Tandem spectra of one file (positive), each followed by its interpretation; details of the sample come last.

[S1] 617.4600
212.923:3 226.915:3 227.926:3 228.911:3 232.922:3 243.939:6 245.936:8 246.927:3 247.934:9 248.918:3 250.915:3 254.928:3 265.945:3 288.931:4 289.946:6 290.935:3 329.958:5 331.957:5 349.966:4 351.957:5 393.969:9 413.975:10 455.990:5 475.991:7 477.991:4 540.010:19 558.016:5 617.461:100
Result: Best ion formula, uncertain: C32H66NaO9+. Another ion of the same compound would help confirm this. Observed at 462 s.

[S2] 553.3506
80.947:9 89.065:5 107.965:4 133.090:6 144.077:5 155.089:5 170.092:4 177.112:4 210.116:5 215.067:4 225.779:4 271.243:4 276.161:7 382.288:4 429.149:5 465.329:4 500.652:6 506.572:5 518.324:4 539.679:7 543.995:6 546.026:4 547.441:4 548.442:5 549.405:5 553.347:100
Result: Best ion formula, uncertain: C32H50NaO6+. This scan alone may not settle the call. Observed at 470 s.

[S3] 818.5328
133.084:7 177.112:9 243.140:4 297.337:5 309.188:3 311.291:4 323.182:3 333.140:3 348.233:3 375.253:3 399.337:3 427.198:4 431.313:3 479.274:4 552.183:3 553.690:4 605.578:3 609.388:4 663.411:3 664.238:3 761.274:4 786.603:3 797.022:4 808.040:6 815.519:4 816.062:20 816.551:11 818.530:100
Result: Best ion formula, uncertain: C46H77NO9P+. This scan alone may not settle the call. Observed at 470 s.
